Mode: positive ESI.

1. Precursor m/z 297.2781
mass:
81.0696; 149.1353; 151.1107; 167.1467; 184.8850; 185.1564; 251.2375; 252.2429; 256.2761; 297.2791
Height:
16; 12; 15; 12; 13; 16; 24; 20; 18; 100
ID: C19H37O2+; most likely C19H36O2 as [M+H]+. No structure assigned. (p = 0.75). tR 8.6 min.
Possible structures for C19H36O2 [M+H]+ (probability): octyl undec-10-enoate, C=CCCCCCCCCC(=O)OCCCCCCCC, p=17% | 6-methylheptyl undec-10-enoate, C=CCCCCCCCCC(=O)OCCCCCC(C)C, p=12% | hexadecyl prop-2-enoate, C=CC(=O)OCCCCCCCCCCCCCCCC, p=4% | other, p=67%
Peak formulas, by exact mass: 297.2791 C19H37O2+ precursor | 251.2375 C17H31O+ (C2H6O lost) | 151.1107 C10H15O+ | 81.0696 C6H9+

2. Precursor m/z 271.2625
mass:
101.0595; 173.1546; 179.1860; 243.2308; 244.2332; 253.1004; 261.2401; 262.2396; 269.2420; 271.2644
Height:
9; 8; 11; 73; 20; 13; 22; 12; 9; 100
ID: Tentatively Ethyl pentadecanoate, CCCCCCCCCCCCCCC(=O)OCC or a related isomer (C17H34O2, [M+H]+). tR 8.5 min.

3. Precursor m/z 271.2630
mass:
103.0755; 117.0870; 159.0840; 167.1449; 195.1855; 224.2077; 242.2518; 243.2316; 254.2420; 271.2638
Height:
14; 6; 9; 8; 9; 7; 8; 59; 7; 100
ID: Tentatively Ethyl pentadecanoate, CCCCCCCCCCCCCCC(=O)OCC or a related isomer (C17H34O2, [M+H]+). (p = 0.51). tR 8.6 min.
Possible structures for C17H34O2 [M+H]+ (probability): Ethyl pentadecanoate, CCCCCCCCCCCCCCC(=O)OCC, p=33% | other, p=67%
Peak formulas, by exact mass: 271.2638 C17H35O2+ precursor | 243.2316 C15H31O2+ (C2H4 lost) | 103.0755 C5H11O2+

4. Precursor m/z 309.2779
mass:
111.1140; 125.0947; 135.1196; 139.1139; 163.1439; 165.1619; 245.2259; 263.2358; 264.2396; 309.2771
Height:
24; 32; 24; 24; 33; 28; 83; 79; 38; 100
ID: Likely the lipid FA 18:2 ethyl ester (C20H36O2, [M+H]+). tR 8.5 min.

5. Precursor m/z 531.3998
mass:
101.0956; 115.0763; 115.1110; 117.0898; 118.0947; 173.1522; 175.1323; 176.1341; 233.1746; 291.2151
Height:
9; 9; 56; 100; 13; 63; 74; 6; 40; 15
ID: Small ions: 115.0763 C6H11O2+. tR 8.5 min.

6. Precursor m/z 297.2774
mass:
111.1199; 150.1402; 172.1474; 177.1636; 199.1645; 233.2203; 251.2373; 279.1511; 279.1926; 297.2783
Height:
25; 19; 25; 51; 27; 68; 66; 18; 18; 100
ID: Composition C19H37O2+; not identified further. This scan alone may not settle the call. Some main peaks are unassigned, so the spectrum may be mixed. tR 8.6 min.

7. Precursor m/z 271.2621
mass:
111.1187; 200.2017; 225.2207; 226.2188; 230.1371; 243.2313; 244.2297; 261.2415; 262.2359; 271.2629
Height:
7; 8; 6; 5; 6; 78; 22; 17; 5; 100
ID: C17H35O2+; most likely C17H34O2 as [M+H]+. No structure assigned. This scan alone may not settle the call. (p = 0.89). tR 8.5 min.
Possible structures for C17H34O2 [M+H]+ (probability): Ethyl pentadecanoate, CCCCCCCCCCCCCCC(=O)OCC, p=35% | other, p=65%
Peak formulas, by exact mass: 271.2629 C17H35O2+ precursor | 243.2313 C15H31O2+ (C2H4 lost) | 225.2207 C15H29O+ (C2H6O lost)

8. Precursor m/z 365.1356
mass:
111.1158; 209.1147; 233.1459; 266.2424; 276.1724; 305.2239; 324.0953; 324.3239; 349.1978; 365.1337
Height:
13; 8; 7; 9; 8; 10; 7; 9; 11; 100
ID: Tentative composition C20H22NaO5+. This ion alone may not settle the call. tR 8.5 min.

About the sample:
Sample origin: Homo sapiens
Mass spectrometer: maXis
Preparation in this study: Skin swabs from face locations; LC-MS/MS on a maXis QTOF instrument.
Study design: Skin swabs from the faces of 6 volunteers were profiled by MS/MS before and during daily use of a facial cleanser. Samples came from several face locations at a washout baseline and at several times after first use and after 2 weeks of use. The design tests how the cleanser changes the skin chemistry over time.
Treatment: Colgate facial cleanser
Material: facial skin swab
Time: day 1, 24 hours after first use
Dataset: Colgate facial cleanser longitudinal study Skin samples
